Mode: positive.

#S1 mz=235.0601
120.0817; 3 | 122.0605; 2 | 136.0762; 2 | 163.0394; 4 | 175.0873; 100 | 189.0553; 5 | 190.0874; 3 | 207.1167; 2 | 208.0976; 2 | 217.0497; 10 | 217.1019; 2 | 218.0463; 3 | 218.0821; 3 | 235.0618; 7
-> Best ion formula, uncertain: C12H11O5+. Some main peaks are unassigned, so the spectrum may be mixed. RT 481 s.

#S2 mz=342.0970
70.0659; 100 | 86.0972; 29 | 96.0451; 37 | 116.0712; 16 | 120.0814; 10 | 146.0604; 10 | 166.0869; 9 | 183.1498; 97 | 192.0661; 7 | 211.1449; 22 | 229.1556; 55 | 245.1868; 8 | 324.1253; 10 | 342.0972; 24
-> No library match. No formula scored well. Small ions: 120.0814 C8H10N+, 116.0712 C5H10NO2+, 96.0451 C5H6NO+, 86.0972 C5H12N+, 70.0659 C4H8N+. Commonly read as 86.0972 (leucine or isoleucine immonium), 70.0659 (proline immonium), though other structures fit. RT 480 s.

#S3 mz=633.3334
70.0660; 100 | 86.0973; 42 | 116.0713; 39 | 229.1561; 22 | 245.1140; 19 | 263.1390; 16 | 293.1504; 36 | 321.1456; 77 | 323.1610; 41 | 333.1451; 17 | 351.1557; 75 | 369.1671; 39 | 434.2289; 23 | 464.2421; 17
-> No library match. No formula scored well. Small ions: 116.0713 C5H10NO2+, 86.0973 C5H12N+, 70.0660 C4H8N+. Commonly read as 86.0973 (leucine or isoleucine immonium), 70.0660 (proline immonium), though other structures fit. RT 483 s.

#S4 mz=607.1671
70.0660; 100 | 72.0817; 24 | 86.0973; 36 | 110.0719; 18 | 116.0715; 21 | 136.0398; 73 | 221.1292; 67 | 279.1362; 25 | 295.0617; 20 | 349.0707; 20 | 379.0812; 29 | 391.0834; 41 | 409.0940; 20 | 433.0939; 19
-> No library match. No formula scored well. Small ions: 116.0715 C5H10NO2+, 110.0719 C5H8N3+, 86.0973 C5H12N+, 72.0817 C4H10N+, 70.0660 C4H8N+. Commonly read as 110.0719 (histidine immonium), 86.0973 (leucine or isoleucine immonium), 70.0660 (proline immonium), though other structures fit. RT 481 s.

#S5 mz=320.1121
70.0660; 38 = C4H8N+ | 124.0398; 48 = C6H6NO2+ | 177.1031; 35 | 186.0921; 64 = C12H12NO+ | 195.1132; 53 | 202.0863; 36 = C12H12NO2+ | 222.0750; 40 | 230.0819; 91 = C13H12NO3+ (C3H6O3 lost) | 256.1442; 36 | 260.0916; 40 | 274.1083; 33 = C15H16NO4+ (CH2O2 lost) | 292.1668; 82 | 302.1031; 39 = C16H16NO5+ (H2O lost) | 320.1129; 100 = C16H18NO6+ (precursor)
-> Ion C16H18NO6+, likely [M+H]+ of C16H17NO6; structure open. (p = 0.84). RT 479 s.

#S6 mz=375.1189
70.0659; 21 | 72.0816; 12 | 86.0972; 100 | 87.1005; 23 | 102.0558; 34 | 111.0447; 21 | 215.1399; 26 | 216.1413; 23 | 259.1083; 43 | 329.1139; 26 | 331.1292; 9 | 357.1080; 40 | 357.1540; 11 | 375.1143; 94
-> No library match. No formula scored well. Neutral losses: CH2O2 to 329.1139. Small ions: 111.0447 C6H7O2+, 102.0558 C4H8NO2+, 86.0972 C5H12N+, 72.0816 C4H10N+, 70.0659 C4H8N+. Commonly read as 86.0972 (leucine or isoleucine immonium), 70.0659 (proline immonium), though other structures fit. RT 480 s.

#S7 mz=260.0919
70.0660; 41 = C4H8N+ | 81.0344; 14 = C5H5O+ | 86.0972; 92 | 120.0812; 17 = C8H10N+ | 121.0289; 17 = C7H5O2+ | 131.0498; 21 = C9H7O+ | 136.0760; 20 = C8H10NO+ | 139.0395; 22 = C7H7O3+ | 214.0872; 17 = C13H12NO2+ (CH2O2 lost) | 215.1182; 16 | 218.0825; 18 = C12H12NO3+ (C2H2O lost) | 232.0970; 17 = C13H14NO3+ (CO lost) | 242.0808; 22 | 260.0924; 100 = C14H14NO4+ (precursor)
-> Ion formula C14H14NO4+; adduct and structure open. (p = 0.97). RT 481 s.

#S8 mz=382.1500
70.0658; 30 = C4H8N+ | 72.0814; 16 = C4H10N+ | 81.0344; 15 = C5H5O+ | 86.0971; 27 = C5H12N+ | 110.0716; 10 | 116.0710; 12 = C5H10NO2+ | 175.0756; 18 = C11H11O2+ | 188.1287; 10 = C9H18NO3+ | 193.0855; 18 | 208.0977; 15 = C11H14NO3+ | 220.0979; 45 = C12H14NO3+ | 258.1130; 10 = C15H16NO3+ | 364.1458; 27 | 382.1522; 100 = C18H24NO8+ (precursor)
-> Best ion formula, uncertain: C18H24NO8+. (p = 0.72). RT 479 s.

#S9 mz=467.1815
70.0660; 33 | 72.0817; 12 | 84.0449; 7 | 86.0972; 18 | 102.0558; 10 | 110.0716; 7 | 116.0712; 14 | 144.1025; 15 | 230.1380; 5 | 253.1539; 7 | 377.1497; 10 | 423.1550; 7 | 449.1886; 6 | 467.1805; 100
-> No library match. No formula scored well. Small ions: 144.1025 C7H14NO2+, 116.0712 C5H10NO2+, 110.0716 C5H8N3+, 102.0558 C4H8NO2+, 86.0972 C5H12N+, 84.0449 C4H6NO+, 72.0817 C4H10N+, 70.0660 C4H8N+. Commonly read as 110.0716 (histidine immonium), 86.0972 (leucine or isoleucine immonium), 84.0449 (glutamate or glutamine fragment), though other structures fit. RT 480 s.

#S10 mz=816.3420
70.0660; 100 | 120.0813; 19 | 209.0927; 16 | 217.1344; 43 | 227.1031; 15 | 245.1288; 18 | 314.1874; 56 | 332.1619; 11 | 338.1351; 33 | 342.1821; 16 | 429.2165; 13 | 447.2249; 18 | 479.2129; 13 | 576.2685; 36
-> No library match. No formula scored well. Small ions: 120.0813 C8H10N+, 70.0660 C4H8N+. Commonly read as 120.0813 (phenylalanine immonium), 70.0660 (proline immonium), though other structures fit. RT 479 s.

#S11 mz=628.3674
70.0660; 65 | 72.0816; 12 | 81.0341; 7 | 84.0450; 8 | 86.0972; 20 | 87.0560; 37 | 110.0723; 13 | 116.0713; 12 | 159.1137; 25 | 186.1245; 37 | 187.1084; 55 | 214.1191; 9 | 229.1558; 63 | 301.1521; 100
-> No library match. No formula scored well. Small ions: 159.1137 C7H15N2O2+, 116.0713 C5H10NO2+, 87.0560 C3H7N2O+, 86.0972 C5H12N+, 84.0450 C4H6NO+, 81.0341 C5H5O+, 72.0816 C4H10N+, 70.0660 C4H8N+. Commonly read as 86.0972 (leucine or isoleucine immonium), 70.0660 (proline immonium), though other structures fit. RT 482 s.

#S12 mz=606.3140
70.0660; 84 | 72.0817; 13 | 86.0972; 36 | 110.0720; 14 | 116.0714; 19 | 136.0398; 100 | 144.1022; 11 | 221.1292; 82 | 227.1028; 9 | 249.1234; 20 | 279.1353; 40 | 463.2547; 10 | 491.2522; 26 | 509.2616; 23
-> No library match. Ranked ion formulas (unconfirmed): C29H44N5O9+ 0.14. Small ions: 144.1022 C7H14NO2+, 116.0714 C5H10NO2+, 110.0720 C5H8N3+, 86.0972 C5H12N+, 72.0817 C4H10N+, 70.0660 C4H8N+. Commonly read as 86.0972 (leucine or isoleucine immonium), 70.0660 (proline immonium), though other structures fit. RT 482 s.

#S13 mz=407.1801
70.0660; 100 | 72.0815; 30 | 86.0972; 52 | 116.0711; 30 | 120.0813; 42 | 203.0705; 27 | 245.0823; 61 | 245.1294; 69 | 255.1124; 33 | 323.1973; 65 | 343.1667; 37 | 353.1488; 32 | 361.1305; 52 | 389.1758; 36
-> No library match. Ranked ion formulas (unconfirmed): C20H27N2O7+ 0.29. Neutral losses: CH2O2 + H2O to 343.1667, C6H10O5 to 245.1294. Small ions: 120.0813 C8H10N+, 116.0711 C5H10NO2+, 86.0972 C5H12N+, 72.0815 C4H10N+, 70.0660 C4H8N+. Commonly read as 120.0813 (phenylalanine immonium), 86.0972 (leucine or isoleucine immonium), 70.0660 (proline immonium), though other structures fit. RT 481 s.

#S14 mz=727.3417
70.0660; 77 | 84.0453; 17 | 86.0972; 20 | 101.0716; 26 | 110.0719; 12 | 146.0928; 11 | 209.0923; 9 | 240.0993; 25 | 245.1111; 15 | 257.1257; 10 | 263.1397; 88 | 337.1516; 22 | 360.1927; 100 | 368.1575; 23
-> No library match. No formula scored well. Small ions: 146.0928 C5H12N3O2+, 110.0719 C5H8N3+, 101.0716 C4H9N2O+, 86.0972 C5H12N+, 84.0453 C4H6NO+, 70.0660 C4H8N+. Commonly read as 86.0972 (leucine or isoleucine immonium), 84.0453 (glutamate or glutamine fragment), 70.0660 (proline immonium), though other structures fit. RT 481 s.

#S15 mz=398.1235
70.0659; 62 = C4H8N+ | 72.0816; 30 = C4H10N+ | 86.0972; 38 = C5H12N+ | 116.0715; 24 = C5H10NO2+ | 126.0919; 24 = C7H12NO+ | 142.1232; 18 | 239.1762; 100 | 253.1552; 42 | 255.1136; 24 | 281.1508; 74 | 310.1082; 30 = C18H16NO4+ (C3H4O3 lost) | 352.1174; 18 | 356.1135; 81 = C19H18NO6+ (C2H2O lost) | 398.1234; 29 = C21H20NO7+ (precursor)
-> Best ion formula, uncertain: C21H20NO7+. (p = 0.72). RT 482 s.

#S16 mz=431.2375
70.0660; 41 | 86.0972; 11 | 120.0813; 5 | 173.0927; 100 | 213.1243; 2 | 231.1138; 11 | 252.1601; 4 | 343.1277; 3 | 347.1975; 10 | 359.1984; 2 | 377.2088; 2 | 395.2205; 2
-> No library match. Ranked ion formulas (unconfirmed): C19H32N6NaO4+ 0.54; C20H35N2O8+ 0.09. Top candidate: [M+Na]+ of C19H32N6O4. If C19H32N6NaO4+: assigned ions: 252.1601 C14H22NO3+, 231.1138 C13H15N2O2+, 173.0927 C7H13N2O3+, 120.0813 C8H10N+, 86.0972 C5H12N+, 70.0660 C4H8N+. RT 482 s.

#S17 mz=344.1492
70.0660; 14 = C4H8N+ | 71.0693; 4 | 72.0816; 33 = C4H10N+ | 86.0972; 100 = C5H12N+ | 96.0451; 13 = C5H6NO+ | 97.0484; 5 | 120.0814; 3 | 166.0869; 3 | 183.1498; 7 | 184.1533; 8 | 185.1657; 85 | 199.1811; 19 | 213.1610; 10 | 245.1866; 8
-> Ion formula C19H22NO5+; adduct and structure open. This scan alone may not settle the call. (p = 0.96). RT 482 s.
Chance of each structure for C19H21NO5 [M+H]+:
  Citridone B, CC(O)C1(C)OC(O)C2(C)c3c(ncc(-c4ccccc4)c3O)OC12, p=0.07
  CC1=CC2(C)C(O)=C(C)C(=O)N2C2=CC(=O)C=C3C(O)C(C)C1C32O, p=0.04
  something else, p=0.89

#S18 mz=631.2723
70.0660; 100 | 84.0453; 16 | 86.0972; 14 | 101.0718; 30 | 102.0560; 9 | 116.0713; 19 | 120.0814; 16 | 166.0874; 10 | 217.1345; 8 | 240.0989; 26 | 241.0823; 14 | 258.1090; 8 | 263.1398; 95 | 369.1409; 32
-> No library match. No formula scored well. Small ions: 166.0874 C9H12NO2+, 120.0814 C8H10N+, 116.0713 C5H10NO2+, 102.0560 C4H8NO2+, 101.0718 C4H9N2O+, 86.0972 C5H12N+, 84.0453 C4H6NO+, 70.0660 C4H8N+. Commonly read as 120.0814 (phenylalanine immonium), 84.0453 (glutamate or glutamine fragment), 70.0660 (proline immonium), though other structures fit. RT 481 s.

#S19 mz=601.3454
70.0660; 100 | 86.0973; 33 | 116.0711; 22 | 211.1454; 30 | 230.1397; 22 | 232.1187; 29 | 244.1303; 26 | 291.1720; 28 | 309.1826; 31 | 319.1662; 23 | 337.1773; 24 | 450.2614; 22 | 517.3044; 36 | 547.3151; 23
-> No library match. Ranked ion formulas (unconfirmed): C28H49N4O10+ 0.13. Neutral losses: 3 H2O to 547.3151. Small ions: 116.0711 C5H10NO2+, 86.0973 C5H12N+, 70.0660 C4H8N+. Commonly read as 86.0973 (leucine or isoleucine immonium), 70.0660 (proline immonium), though other structures fit. RT 480 s.

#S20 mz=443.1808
70.0660; 14 = C4H8N+ | 72.0817; 6 = C4H10N+ | 86.0973; 18 = C5H12N+ | 116.0711; 8 = C5H10NO2+ | 136.0396; 3 = C7H6NO2+ | 215.1396; 4 = C10H19N2O3+ | 281.1528; 3 | 323.1419; 5 | 340.1428; 9 = C19H20N2O4+• | 355.1680; 6 = C20H23N2O4+ (C3H4O3 lost) | 365.1508; 4 = C21H21N2O4+ (C2H6O3 lost) | 383.1614; 31 = C21H23N2O5+ (C2H4O2 lost) | 425.1741; 7 = C23H25N2O6+ (H2O lost) | 443.1813; 100 = C23H27N2O7+ (precursor)
-> Ion C23H27N2O7+, likely [M+H]+ of C23H26N2O7; structure open. (p = 0.84). RT 479 s.

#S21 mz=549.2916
70.0660; 59 = C4H8N+ | 86.0972; 23 = C5H12N+ | 96.0450; 14 = C5H6NO+ | 110.0720; 12 = C5H8N3+ | 116.0713; 24 = C5H10NO2+ | 156.0777; 10 = C6H10N3O2+ | 182.1548; 17 = C11H20NO+ | 209.1300; 9 = C11H17N2O2+ | 213.1234; 10 | 227.1030; 12 = C10H15N2O4+ | 245.1134; 26 = C10H17N2O5+ | 277.1920; 100 = C16H25N2O2+ | 305.1871; 16 = C17H25N2O3+ | 549.2889; 45 = C27H41N4O8+ (precursor)
-> Best ion formula, uncertain: C27H41N4O8+. (p = 0.56). RT 479 s.

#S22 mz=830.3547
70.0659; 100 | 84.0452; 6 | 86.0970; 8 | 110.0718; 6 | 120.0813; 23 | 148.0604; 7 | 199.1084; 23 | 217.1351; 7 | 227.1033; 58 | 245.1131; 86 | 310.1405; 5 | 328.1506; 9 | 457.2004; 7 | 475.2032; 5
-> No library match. No formula scored well. Small ions: 120.0813 C8H10N+, 110.0718 C5H8N3+, 86.0970 C5H12N+, 84.0452 C4H6NO+, 70.0659 C4H8N+. Commonly read as 120.0813 (phenylalanine immonium), 70.0659 (proline immonium), though other structures fit. RT 480 s.

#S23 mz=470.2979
70.0660; 81 = C4H8N+ | 72.0817; 20 = C4H10N+ | 86.0972; 100 = C5H12N+ | 87.0561; 24 = C3H7N2O+ | 115.0872; 19 = C5H11N2O+ | 116.0713; 91 = C5H10NO2+ | 117.0750; 15 | 131.1184; 16 = C6H15N2O+ | 142.0868; 32 = C7H12NO2+ | 166.1234; 17 = C10H16NO+ | 229.1556; 16 = C11H21N2O3+ | 242.1507; 80 = C11H20N3O3+ | 256.1297; 37 = C11H18N3O4+ | 327.1348; 60
-> Best ion formula, uncertain: C22H40N5O6+. This ion alone may not settle the call. (p = 0.81). RT 481 s.

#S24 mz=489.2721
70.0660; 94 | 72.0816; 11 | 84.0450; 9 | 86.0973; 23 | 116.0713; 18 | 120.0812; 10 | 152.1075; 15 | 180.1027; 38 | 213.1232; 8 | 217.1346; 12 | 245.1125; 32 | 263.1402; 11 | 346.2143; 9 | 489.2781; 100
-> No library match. No formula scored well. Small ions: 152.1075 C9H14NO+, 120.0812 C8H10N+, 116.0713 C5H10NO2+, 86.0973 C5H12N+, 84.0450 C4H6NO+, 72.0816 C4H10N+, 70.0660 C4H8N+. Commonly read as 86.0973 (leucine or isoleucine immonium), 70.0660 (proline immonium), though other structures fit. RT 479 s.

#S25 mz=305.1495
70.0660; 10 = C4H8N+ | 81.0342; 8 = C5H5O+ | 112.1128; 7 = C7H14N+ | 149.0601; 7 = C9H9O2+ | 178.0872; 5 = C10H12NO2+ | 195.0923; 7 = C13H11N2+ | 204.1023; 5 = C12H14NO2+ | 216.1026; 13 = C13H14NO2+ (C3H7NO2 lost) | 218.0825; 9 = C12H12NO3+ (C4H9NO lost) | 259.1441; 14 | 260.0922; 9 = C14H14NO4+ (C2H7N lost) | 287.1407; 9 = C16H19N2O3+ (H2O lost) | 288.0874; 10 | 305.1501; 100 = C16H21N2O4+ (precursor)
-> Ion formula C16H21N2O4+; adduct and structure open. (p = 0.98). RT 482 s.

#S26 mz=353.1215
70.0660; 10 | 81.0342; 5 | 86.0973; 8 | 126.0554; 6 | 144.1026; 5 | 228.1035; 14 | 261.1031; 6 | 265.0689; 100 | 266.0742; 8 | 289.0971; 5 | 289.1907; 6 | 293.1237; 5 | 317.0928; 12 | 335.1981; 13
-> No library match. No formula scored well. Small ions: 144.1026 C7H14NO2+, 126.0554 C6H8NO2+, 86.0973 C5H12N+, 70.0660 C4H8N+. RT 480 s.

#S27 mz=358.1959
70.0659; 100 = C4H8N+ | 81.0342; 6 = C5H5O+ | 86.0972; 29 = C5H12N+ | 100.1127; 7 = C6H14N+ | 116.0712; 92 = C5H10NO2+ | 120.0814; 33 = C8H10N+ | 199.1092; 15 = C9H15N2O3+ | 217.1346; 5 = C13H17N2O+ | 227.1032; 26 = C10H15N2O4+ | 247.1086; 5 = C13H15N2O3+ | 312.0887; 9 | 313.1666; 6 | 340.1220; 10 | 356.1458; 13
-> Ion C16H28N3O6+, likely [M+H]+ of C16H27N3O6; structure open. (p = 0.72). RT 479 s.

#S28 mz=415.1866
70.0660; 81 = C4H8N+ | 72.0817; 11 = C4H10N+ | 86.0973; 24 = C5H12N+ | 109.0289; 10 = C6H5O2+ | 116.0713; 10 = C5H10NO2+ | 120.0810; 8 = C8H10N+ | 137.0604; 14 = C8H9O2+ | 153.0552; 100 = C8H9O3+ | 169.1342; 51 = C9H17N2O+ | 177.0552; 7 = C10H9O3+ | 197.1289; 18 = C10H17N2O2+ | 222.1135; 22 = C12H16NO3+ | 263.1396; 23 = C14H19N2O3+ | 397.1877; 14
-> Ion C22H27N2O6+, likely [M+H]+ of C22H26N2O6; structure open. (p = 0.81). RT 481 s.

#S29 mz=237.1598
137.1080; 2 = C8H13N2+ | 147.0922; 2 = C9H11N2+ (C4H10O2 lost) | 163.0872; 3 = C9H11N2O+ (C4H10O lost) | 177.0548; 2 | 177.1034; 10 = C10H13N2O+ (C3H8O lost) | 191.1182; 2 = C11H15N2O+ (C2H6O lost) | 192.0668; 2 | 192.1028; 2 = C11H14NO2+ (C2H7N lost) | 195.1137; 4 = C10H15N2O2+ (C3H6 lost) | 209.1286; 2 = C11H17N2O2+ (C2H4 lost) | 219.0653; 3 | 219.1163; 2 | 220.0978; 3 | 237.1600; 100 = C13H21N2O2+ (precursor)
-> Best ion formula, uncertain: C13H21N2O2+. (p = 0.84). RT 481 s.

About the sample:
Source given for the study: cereal vinegar sediment (food)
Acquired on: Q Exactive HF-X
Study design: Untargeted LC-MS/MS profiling of the metabolite composition of cereal vinegar sediment, a precipitate from traditional grain vinegar. Runs are replicate extracts of the same sediment in positive mode; the hepatoprotective mouse study is not part of these runs.
Run details: extract: 80% methanol; method: positive mode, HSS T3, Q Exactive HF-X; material: cereal vinegar sediment
Project: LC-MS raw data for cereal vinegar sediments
Tags: cereal vinegar sediment, LC-MS
MassIVE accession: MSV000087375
